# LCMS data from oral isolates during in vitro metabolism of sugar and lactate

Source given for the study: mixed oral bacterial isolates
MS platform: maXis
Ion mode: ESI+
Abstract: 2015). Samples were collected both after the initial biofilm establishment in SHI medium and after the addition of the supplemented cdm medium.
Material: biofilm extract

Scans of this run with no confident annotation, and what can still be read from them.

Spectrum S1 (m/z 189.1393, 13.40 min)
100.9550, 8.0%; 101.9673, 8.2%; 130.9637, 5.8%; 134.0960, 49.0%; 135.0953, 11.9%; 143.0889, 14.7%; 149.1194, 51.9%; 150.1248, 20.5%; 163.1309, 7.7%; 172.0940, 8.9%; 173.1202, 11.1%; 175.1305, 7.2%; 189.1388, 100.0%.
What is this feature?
The ion is C12H17N2+. A better scan would help confirm this.
Peak formulas, by exact mass: 134.0960 C9H12N+ (loss of C3H5N); 189.1388 C12H17N2+ (precursor)

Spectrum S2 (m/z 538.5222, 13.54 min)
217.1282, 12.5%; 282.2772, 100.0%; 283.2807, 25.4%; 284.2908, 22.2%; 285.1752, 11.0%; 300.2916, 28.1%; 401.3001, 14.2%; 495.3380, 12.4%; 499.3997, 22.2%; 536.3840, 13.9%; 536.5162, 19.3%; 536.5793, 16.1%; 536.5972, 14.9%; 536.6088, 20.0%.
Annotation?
Best ion formula, uncertain: C34H68NO3+.

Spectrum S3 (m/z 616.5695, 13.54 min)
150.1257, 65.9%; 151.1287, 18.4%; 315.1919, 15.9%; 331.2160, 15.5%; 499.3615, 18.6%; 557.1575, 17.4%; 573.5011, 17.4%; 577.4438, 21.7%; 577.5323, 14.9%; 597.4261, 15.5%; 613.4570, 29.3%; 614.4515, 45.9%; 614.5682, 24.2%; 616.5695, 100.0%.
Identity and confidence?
Formula: undetermined. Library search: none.

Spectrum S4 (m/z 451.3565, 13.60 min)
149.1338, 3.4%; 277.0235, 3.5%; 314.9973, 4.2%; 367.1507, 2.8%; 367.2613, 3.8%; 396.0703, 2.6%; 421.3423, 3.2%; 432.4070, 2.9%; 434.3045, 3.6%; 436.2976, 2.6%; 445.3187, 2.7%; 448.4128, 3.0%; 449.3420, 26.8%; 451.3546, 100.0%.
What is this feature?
Best ion formula, uncertain: C29H48NaO2+.

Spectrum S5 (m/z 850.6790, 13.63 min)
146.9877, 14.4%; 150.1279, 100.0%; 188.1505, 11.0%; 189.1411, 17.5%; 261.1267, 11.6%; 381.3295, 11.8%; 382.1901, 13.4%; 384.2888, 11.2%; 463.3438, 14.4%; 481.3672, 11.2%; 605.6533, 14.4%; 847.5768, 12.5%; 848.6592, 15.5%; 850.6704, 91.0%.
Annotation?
Likely the lipid HexCer 42:1;O3 (C48H93NO9, [M+Na]+). This ion alone may not settle the call.
Peak formulas, by exact mass: 150.1279 C10H16N+; 381.3295 C22H46NaO3+; 481.3672 C25H53O8+; 605.6533 C42H85O+; 850.6704 C48H93NNaO9+ (precursor)

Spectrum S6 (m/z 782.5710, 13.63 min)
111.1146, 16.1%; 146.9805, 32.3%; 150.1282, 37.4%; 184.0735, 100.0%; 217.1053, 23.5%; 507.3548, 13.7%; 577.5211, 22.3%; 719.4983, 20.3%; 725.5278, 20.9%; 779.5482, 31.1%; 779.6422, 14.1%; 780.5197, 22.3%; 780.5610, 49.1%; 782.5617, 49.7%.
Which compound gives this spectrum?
Likely the lipid PC 36:4 (C44H80NO8P, [M+H]+).
Peak formulas, by exact mass: 150.1282 C10H16N+; 217.1053 C10H17O5+; 577.5211 C37H69O4+; 719.4983 C42H72O7P+ (loss of C2H9NO); 782.5617 C44H81NO8P+ (precursor)

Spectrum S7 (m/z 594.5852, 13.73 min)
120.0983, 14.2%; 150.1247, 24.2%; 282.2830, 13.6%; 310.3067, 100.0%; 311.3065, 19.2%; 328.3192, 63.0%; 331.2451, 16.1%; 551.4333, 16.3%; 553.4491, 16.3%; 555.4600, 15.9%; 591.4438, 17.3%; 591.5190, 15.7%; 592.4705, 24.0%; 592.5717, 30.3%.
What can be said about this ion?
Best ion formula, uncertain: C38H76NO3+.

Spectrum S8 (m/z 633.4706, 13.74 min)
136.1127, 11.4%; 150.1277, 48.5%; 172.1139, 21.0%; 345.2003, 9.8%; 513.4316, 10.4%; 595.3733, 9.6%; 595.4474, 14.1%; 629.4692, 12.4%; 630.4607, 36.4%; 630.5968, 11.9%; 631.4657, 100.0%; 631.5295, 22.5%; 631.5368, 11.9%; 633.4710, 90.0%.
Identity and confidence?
By mass alone: 136.1127 C9H14N+. Formula: undetermined. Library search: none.

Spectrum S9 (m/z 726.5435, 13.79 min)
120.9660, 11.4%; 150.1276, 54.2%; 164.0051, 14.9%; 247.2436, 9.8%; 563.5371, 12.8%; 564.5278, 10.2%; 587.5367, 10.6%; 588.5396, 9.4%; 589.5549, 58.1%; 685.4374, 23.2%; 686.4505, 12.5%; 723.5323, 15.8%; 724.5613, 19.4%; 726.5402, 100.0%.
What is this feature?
Tentatively the lipid PE O-34:1 (C39H78NO7P, [M+Na]+).
Peak formulas, by exact mass: 150.1276 C10H16N+; 247.2436 C18H31+; 587.5367 C37H72NaO3+; 589.5549 C37H74NaO3+; 726.5402 C39H78NNaO7P+ (precursor)

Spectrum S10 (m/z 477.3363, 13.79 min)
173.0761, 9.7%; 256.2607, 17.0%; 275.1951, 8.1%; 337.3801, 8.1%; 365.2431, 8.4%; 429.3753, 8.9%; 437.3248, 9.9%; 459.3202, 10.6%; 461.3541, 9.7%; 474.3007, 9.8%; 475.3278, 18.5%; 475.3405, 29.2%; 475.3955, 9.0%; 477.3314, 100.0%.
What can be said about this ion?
Neutral losses: H2O to 459.3202. Formula: undetermined. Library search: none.

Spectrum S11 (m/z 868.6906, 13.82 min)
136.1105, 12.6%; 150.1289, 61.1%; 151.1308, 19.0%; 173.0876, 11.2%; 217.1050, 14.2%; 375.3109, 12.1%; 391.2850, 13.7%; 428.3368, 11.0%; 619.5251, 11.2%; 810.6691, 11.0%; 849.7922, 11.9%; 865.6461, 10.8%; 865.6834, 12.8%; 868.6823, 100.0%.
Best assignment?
By mass alone: 150.1289 C10H16N+. Formula: undetermined. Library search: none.

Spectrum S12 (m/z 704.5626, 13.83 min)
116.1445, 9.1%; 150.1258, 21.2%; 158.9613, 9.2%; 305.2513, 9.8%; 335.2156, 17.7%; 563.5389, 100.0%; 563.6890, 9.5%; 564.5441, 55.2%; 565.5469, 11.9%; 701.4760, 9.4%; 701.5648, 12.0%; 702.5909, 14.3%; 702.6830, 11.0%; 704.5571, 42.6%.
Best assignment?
Best ion formula, uncertain: C39H79NO7P+. Class: Glycerophospholipids.
Peak formulas, by exact mass: 116.1445 C7H18N+; 150.1258 C10H16N+; 563.5389 C37H71O3+; 704.5571 C39H79NO7P+ (precursor)

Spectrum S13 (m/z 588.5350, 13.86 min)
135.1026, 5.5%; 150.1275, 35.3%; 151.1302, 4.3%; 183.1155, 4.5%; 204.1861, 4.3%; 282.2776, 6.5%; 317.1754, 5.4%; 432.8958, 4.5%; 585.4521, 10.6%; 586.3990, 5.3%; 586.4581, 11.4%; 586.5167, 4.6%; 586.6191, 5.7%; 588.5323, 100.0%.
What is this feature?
The ion is C36H71NNaO3+. This ion alone may not settle the call.

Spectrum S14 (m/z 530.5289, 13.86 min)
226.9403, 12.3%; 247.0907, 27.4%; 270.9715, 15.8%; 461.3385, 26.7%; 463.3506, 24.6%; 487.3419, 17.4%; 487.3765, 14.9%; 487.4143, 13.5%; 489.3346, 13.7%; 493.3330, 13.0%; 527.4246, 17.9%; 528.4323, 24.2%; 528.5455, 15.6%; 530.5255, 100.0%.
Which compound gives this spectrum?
Best ion formula, uncertain: C34H69NNaO+. This ion alone may not settle the call. Some main peaks are unassigned, so the spectrum may be mixed.

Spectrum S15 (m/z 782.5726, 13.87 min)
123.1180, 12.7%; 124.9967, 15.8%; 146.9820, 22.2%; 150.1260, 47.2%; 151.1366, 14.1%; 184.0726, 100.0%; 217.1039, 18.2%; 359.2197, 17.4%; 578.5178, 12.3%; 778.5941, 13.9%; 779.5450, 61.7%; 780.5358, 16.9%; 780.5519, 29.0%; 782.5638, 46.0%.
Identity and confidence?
C44H81NO8P+; most likely C44H80NO8P as [M+H]+. No structure assigned. Class: Glycerophospholipids.
Peak formulas, by exact mass: 123.1180 C9H15+; 146.9820 C4H4O4P+; 150.1260 C10H16N+; 184.0726 C5H15NO4P+; 782.5638 C44H81NO8P+ (precursor)

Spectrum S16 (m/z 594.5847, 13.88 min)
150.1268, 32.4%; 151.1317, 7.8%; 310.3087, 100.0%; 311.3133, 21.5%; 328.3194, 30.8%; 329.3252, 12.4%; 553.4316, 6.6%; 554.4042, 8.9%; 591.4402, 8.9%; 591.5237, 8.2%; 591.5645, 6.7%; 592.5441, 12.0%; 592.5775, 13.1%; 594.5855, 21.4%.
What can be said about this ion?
Best ion formula, uncertain: C38H76NO3+. Class: Fatty Acyls.
Peak formulas, by exact mass: 150.1268 C10H16N+; 310.3087 C20H40NO+; 328.3194 C20H42NO2+; 594.5855 C38H76NO3+ (precursor)
Structure candidates for C38H75NO3 [M+H]+, most likely first: 2-(octadecanoylamino)ethyl octadecanoate, CCCCCCCCCCCCCCCCCC(=O)NCCOC(=O)CCCCCCCCCCCCCCCCC 19%; other 81%

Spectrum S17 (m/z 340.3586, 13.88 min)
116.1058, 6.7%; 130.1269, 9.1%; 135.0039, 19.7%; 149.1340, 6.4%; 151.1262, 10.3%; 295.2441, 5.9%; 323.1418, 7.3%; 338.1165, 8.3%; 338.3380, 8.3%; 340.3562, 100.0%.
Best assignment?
Best ion formula, uncertain: C22H46NO+. A better scan would help confirm this.

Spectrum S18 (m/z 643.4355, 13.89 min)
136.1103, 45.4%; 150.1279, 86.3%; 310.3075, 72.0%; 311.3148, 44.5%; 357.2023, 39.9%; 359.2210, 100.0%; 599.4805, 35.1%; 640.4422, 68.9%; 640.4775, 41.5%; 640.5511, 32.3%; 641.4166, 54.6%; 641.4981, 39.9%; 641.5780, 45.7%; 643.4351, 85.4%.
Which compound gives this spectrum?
By mass alone: 150.1279 C10H16N+. Candidate ion formulas, none certain: C37H59N2O7+, score 0.12. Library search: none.

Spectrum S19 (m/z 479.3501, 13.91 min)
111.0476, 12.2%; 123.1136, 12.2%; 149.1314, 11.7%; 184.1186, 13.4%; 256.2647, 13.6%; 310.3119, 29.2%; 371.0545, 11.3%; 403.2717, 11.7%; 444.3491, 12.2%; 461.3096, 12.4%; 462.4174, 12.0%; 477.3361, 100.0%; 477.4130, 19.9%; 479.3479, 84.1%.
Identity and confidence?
Candidate ion formulas, none certain: C27H47N2O5+, score 0.12. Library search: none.

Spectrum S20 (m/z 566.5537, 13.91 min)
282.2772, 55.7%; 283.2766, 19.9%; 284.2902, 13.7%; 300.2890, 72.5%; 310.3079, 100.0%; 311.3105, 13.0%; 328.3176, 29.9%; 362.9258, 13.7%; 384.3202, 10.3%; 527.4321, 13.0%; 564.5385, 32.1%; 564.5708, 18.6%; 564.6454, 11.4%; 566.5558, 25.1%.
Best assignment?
Best ion formula, uncertain: C36H72NO3+.
Peak formulas, by exact mass: 282.2772 C18H36NO+; 300.2890 C18H38NO2+; 310.3079 C20H40NO+; 328.3176 C20H42NO2+; 566.5558 C36H72NO3+ (precursor)

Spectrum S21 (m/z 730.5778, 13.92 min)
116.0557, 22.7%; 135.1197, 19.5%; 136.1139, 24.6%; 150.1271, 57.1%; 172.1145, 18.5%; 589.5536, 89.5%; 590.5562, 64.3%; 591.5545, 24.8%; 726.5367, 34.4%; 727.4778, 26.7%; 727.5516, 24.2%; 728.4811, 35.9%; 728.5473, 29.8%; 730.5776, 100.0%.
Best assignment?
C41H81NO7P+; most likely C41H80NO7P as [M+H]+. No structure assigned.

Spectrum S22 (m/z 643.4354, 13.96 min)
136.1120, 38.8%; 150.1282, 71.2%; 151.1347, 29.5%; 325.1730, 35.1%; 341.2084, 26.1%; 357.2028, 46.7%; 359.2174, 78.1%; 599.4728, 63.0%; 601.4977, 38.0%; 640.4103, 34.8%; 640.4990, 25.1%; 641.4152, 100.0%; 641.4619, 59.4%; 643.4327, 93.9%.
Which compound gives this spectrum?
By mass alone: 150.1282 C10H16N+. Candidate ion formulas, none certain: C37H59N2O7+, score 0.16. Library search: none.

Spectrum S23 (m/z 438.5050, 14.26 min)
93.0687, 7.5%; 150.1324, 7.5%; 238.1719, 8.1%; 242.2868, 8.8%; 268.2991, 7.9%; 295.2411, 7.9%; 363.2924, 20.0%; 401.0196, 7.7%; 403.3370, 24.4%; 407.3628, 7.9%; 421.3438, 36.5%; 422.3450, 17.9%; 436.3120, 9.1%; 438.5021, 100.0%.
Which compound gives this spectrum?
Best ion formula, uncertain: C30H64N+. A better scan would help confirm this.

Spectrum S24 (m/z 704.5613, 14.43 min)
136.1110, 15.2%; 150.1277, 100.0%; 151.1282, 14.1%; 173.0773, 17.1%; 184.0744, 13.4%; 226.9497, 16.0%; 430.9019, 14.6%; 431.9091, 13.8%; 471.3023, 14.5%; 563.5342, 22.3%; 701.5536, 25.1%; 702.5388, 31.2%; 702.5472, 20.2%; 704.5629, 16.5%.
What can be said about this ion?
Best ion formula, uncertain: C39H79NO7P+. A better scan would help confirm this.

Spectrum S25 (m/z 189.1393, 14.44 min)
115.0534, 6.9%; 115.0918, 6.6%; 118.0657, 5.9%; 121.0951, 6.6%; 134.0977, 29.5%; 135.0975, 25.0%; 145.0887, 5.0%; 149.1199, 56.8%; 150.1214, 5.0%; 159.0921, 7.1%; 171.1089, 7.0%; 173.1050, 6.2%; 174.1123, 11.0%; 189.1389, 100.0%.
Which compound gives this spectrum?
The ion is C12H17N2+. A better scan would help confirm this.
Peak formulas, by exact mass: 115.0534 C9H7+ (loss of C3H10N2); 118.0657 C8H8N+ (loss of C4H9N); 134.0977 C9H12N+ (loss of C3H5N); 159.0921 C10H11N2+ (loss of C2H6); 173.1050 C11H13N2+ (loss of CH4); 189.1389 C12H17N2+ (precursor)

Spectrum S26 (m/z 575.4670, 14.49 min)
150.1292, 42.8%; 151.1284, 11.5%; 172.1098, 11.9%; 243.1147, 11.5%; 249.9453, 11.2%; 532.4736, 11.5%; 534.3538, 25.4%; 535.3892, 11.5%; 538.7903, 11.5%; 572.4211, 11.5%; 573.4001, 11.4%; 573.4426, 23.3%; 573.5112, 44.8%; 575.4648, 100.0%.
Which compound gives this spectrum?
By mass alone: 150.1292 C10H16N+. Formula: undetermined. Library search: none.
